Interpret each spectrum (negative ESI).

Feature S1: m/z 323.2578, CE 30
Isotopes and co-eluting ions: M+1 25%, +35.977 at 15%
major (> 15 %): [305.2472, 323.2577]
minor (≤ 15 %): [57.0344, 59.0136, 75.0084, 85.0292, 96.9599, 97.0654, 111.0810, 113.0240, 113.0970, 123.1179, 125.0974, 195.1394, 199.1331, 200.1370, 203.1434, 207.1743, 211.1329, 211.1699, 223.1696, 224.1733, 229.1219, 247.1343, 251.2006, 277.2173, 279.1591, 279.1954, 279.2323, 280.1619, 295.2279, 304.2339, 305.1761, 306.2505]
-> A weak lead: FA 20:2;O, C20H36O3, [M-H]-. Estimated probability 0.65. RT = 4.8 min.
Fragment ions: 199.1331 C11H19O3- (C9H16 lost); 211.1329 C12H19O3- (C8H16 lost); 211.1699 C13H23O2- (C7H12O lost); 223.1696 C14H23O2- (C6H12O lost); 251.2006 C16H27O2- (C4H8O lost); 305.2472 C20H33O2- (H2O lost); 323.2577 C20H35O3- (precursor)

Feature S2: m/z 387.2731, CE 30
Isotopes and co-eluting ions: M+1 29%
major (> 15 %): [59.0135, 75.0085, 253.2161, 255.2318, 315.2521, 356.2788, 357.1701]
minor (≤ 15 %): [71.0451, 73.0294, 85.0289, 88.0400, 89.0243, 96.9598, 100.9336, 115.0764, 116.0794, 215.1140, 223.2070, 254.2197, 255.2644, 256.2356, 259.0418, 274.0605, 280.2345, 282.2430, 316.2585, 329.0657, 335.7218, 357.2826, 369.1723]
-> Precursor loses C5H8O4 to 255.2318. Candidate ion formulas, none certain: C21H39O6- 0.87. If right, neutral C21H40O6, [M-H]-. Under C21H39O6-: fragments: 315.2521 C18H35O4-, 255.2318 C16H31O2-, 253.2161 C16H29O2-, 115.0764 C6H11O2-, 89.0243 C3H5O3-, 85.0289 C4H5O2-, 75.0085 C2H3O3-, 73.0294 C3H5O2-, 59.0135 C2H3O2-. RT = 4.7 min

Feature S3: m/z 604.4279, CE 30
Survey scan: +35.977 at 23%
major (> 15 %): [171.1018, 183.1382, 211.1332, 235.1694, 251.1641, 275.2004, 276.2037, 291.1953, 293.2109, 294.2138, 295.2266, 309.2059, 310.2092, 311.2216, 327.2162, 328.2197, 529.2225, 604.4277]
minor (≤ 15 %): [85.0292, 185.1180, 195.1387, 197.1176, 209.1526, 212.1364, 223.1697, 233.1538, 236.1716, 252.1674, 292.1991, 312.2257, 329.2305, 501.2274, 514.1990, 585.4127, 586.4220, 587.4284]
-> Ion C36H59O7-, likely [M-H]- of C36H60O7; structure open. What was isolated is the M+1 isotope of that ion. Estimated probability 0.81. RT = 4.8 min

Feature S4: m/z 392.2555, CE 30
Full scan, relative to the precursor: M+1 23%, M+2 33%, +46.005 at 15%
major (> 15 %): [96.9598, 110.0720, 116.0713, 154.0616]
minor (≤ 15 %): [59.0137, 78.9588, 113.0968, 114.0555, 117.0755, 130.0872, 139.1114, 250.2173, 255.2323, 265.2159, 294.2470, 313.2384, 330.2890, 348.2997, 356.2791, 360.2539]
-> Small ions: 154.0616 C6H8N3O2-, 116.0713 C5H10NO2-, 110.0720 C5H8N3-. RT = 4.7 min

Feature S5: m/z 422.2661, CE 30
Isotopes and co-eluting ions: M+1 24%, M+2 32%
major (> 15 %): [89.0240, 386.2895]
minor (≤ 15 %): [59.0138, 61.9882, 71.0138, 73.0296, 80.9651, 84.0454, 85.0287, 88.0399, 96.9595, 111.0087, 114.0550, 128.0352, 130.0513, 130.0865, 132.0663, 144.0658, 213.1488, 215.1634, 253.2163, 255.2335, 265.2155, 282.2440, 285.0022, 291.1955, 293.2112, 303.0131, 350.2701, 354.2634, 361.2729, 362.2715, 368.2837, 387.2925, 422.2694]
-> Ion C21H41ClNO5-, likely [M+Cl]- of C21H41NO5; structure open. This ion alone may not settle the call. Estimated probability 0.80. RT = 4.8 min.
Fragment ions: 88.0399 C3H6NO2-; 89.0240 C3H5O3-; 130.0865 C6H12NO2-; 132.0663 C5H10NO3-; 144.0658 C6H10NO3-; 386.2895 C21H40NO5- (HCl lost); 422.2694 C21H41ClNO5- (precursor)

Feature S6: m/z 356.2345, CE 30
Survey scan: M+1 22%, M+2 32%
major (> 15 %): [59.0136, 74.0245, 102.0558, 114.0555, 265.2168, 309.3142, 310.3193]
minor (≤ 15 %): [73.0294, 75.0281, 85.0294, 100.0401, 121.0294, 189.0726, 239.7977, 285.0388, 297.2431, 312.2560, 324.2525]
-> Small ions: 114.0555 C5H8NO2-, 102.0558 C4H8NO2-, 100.0401 C4H6NO2-, 85.0294 C4H5O2-, 74.0245 C2H4NO2-, 73.0294 C3H5O2-, 59.0136 C2H3O2-. RT = 4.8 min

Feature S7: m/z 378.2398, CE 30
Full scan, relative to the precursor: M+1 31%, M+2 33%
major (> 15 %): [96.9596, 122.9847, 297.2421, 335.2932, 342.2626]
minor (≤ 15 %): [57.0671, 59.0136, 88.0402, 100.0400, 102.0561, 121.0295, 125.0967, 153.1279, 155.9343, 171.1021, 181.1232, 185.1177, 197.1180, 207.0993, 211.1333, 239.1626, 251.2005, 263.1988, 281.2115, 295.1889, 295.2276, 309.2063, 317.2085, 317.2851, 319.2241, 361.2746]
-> Precursor loses HCl to 342.2626. Small ions: 171.1021 C9H15O3-, 153.1279 C10H17O-, 102.0561 C4H8NO2-, 100.0400 C4H6NO2-, 88.0402 C3H6NO2-, 59.0136 C2H3O2-. Candidate ion formulas, none certain: C18H37NO5P- 0.34; C19H37ClNO4- 0.22. RT = 4.7 min

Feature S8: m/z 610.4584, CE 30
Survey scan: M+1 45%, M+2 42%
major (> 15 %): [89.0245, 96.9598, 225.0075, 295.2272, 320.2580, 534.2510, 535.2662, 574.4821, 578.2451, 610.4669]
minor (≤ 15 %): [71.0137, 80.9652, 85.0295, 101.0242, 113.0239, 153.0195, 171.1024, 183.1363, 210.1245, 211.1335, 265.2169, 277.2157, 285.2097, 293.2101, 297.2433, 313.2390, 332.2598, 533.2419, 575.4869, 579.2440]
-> Precursor loses HCl to 574.4821. Small ions: 171.1024 C9H15O3-, 113.0239 C5H5O3-, 101.0242 C4H5O3-, 89.0245 C3H5O3-, 85.0295 C4H5O2-, 71.0137 C3H3O2-. RT = 4.7 min

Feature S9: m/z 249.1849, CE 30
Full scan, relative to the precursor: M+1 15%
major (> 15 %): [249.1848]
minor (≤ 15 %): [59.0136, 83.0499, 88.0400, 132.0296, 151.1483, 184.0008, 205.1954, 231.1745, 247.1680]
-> Ion C16H25O2-, likely [M-H]- of C16H26O2; structure open. Class: Fatty Acyls. Estimated probability 0.99. RT = 4.8 min.
Fragment ions: 59.0136 C2H3O2- (C14H22 lost); 83.0499 C5H7O- (C11H18O lost); 151.1483 C11H19- (C5H6O2 lost); 205.1954 C15H25- (CO2 lost); 231.1745 C16H23O- (H2O lost); 249.1848 C16H25O2- (precursor)

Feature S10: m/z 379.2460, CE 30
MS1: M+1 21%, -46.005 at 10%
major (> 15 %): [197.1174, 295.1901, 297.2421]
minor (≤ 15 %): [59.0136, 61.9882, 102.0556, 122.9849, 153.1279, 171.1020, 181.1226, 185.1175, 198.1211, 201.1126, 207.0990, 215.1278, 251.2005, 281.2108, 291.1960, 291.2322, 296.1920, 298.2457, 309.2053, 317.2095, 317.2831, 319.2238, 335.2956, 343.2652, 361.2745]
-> Tentative composition C22H35O5-. Estimated probability 0.70. RT = 4.7 min.
Fragment ions: 59.0136 C2H3O2-; 153.1279 C10H17O-; 171.1020 C9H15O3-; 181.1226 C11H17O2- (C11H18O3 lost); 185.1175 C10H17O3- (C12H18O2 lost); 197.1174 C11H17O3- (C11H18O2 lost); 251.2005 C16H27O2- (C6H8O3 lost); 281.2108 C17H29O3- (C5H6O2 lost); 295.1901 C17H27O4- (C5H8O lost); 297.2421 C18H33O3- (C4H2O2 lost)

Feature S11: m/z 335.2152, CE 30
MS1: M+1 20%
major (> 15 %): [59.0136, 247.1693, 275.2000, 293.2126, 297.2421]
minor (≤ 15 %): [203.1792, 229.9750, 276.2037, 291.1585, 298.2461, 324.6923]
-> Tentative composition C18H34ClO3-. What was isolated is the M+2 isotope of that ion. Estimated probability 0.72. RT = 4.7 min

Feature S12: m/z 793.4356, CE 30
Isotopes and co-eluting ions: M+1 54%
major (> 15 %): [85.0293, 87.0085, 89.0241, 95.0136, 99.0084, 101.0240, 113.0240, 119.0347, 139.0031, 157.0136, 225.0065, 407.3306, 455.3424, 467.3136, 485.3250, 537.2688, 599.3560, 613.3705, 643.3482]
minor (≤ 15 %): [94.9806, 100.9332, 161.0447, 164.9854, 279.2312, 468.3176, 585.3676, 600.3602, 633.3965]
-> [M-H]- of C42H66O14; probably CC1(C)CCC2(C(=O)O)CCC3(C)C(=CCC4C5(C)CCC(OC6OC(C(=O)O)C(O)C(OC7OC(CO)C(O)C(O)C7O)C6O)C(C)(C)C5CCC43C)C2C1 or a near isomer. Estimated probability 0.82. RT = 4.8 min.
Fragment ions: 85.0293 C4H5O2-; 87.0085 C3H3O3-; 89.0241 C3H5O3-; 95.0136 C5H3O2-; 99.0084 C4H3O3-; 101.0240 C4H5O3-; 113.0240 C5H5O3-; 119.0347 C4H7O4-; 157.0136 C6H5O5-; 161.0447 C6H9O5-; 279.2312 C18H31O2-; 407.3306 C29H43O-; 467.3136 C30H43O4-; 485.3250 C30H45O5-; 537.2688 C28H41O10-; 599.3560 C35H51O8- (C7H14O6 lost); 613.3705 C36H53O8- (C6H12O6 lost); 633.3965 C36H57O9- (C6H8O5 lost)

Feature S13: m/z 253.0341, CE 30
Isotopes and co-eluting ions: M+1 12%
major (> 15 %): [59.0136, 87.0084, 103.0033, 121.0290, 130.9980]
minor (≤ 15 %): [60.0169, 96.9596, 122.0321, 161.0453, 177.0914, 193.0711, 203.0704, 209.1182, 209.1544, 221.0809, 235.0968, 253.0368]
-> Tentatively Benzoyl meso-tartaric acid, O=C(OC(C(=O)O)C(O)C(=O)O)c1ccccc1 (C11H10O7, [M-H]-). Class: Benzene and substituted derivatives. Estimated probability 0.66. RT = 4.7 min.
Structure candidates for C11H10O7 [M-H]-, most likely first: Benzoyl meso-tartaric acid, O=C(OC(C(=O)O)C(O)C(=O)O)c1ccccc1 (0.66); 4-benzoyloxy-2,3-dihydroxy-4-oxobutanoic acid, O=C(OC(=O)C(O)C(O)C(=O)O)c1ccccc1 (0.08); not listed (0.26)
Fragment ions: 59.0136 C2H3O2- (C9H6O5 lost); 87.0084 C3H3O3- (C8H6O4 lost); 103.0033 C3H3O4- (C8H6O3 lost); 121.0290 C7H5O2- (C4H4O5 lost); 130.9980 C4H3O5- (C7H6O2 lost); 253.0368 C11H9O7- (precursor)

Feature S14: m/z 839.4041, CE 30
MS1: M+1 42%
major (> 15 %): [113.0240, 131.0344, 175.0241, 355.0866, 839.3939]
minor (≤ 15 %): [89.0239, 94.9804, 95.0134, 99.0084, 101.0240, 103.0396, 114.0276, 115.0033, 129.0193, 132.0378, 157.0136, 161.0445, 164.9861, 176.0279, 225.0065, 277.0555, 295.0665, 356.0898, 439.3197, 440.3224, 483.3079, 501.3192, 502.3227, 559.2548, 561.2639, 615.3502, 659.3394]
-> Tentatively CC1(C)CCC2(C(=O)O)CCC3(C)C(=CCC4C5(C)CC(O)C(OC6OC(CO)C(O)C(OC7OC(C(=O)O)C(O)C(O)C7O)C6O)C(C)(C(=O)O)C5CCC43C)C2C1 or a related isomer (C42H64O17, [M-H]-). Estimated probability 0.52. RT = 4.8 min.
Fragment ions: 95.0134 C5H3O2-; 99.0084 C4H3O3-; 101.0240 C4H5O3-; 103.0396 C4H7O3-; 113.0240 C5H5O3-; 115.0033 C4H3O4-; 131.0344 C5H7O4-; 157.0136 C6H5O5-; 175.0241 C6H7O6-; 355.0866 C12H19O12-; 439.3197 C29H43O3-; 501.3192 C30H45O6-; 659.3394 C36H51O11- (C6H12O6 lost); 839.3939 C42H63O17- (precursor)

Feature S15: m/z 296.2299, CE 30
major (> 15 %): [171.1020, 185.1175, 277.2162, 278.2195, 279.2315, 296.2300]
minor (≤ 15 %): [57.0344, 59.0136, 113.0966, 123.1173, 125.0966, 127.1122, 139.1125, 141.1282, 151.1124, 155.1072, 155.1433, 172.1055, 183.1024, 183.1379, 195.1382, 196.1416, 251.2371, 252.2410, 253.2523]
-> A weak lead: FA 18:2;O, C18H32O3, [M-H]-. What was isolated is the M+1 isotope of that ion. Estimated probability 0.54. RT = 4.8 min

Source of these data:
Organism or sample type: Medicago sativa (alfalfa silage)
Acquired on: Thermo Orbitrap Exploris 120
Study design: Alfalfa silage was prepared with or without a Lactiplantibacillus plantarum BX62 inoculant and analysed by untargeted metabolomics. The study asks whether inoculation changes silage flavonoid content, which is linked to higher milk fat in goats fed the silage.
Method: negative mode
Material: alfalfa silage
Treatment: no inoculation (water spray control)
Sample: sample source: CK Silage; chromatography: Reversed phase; Phenomenex Kinetex HILIC (50 x 2.1 mm, 2.6 μm)
Project: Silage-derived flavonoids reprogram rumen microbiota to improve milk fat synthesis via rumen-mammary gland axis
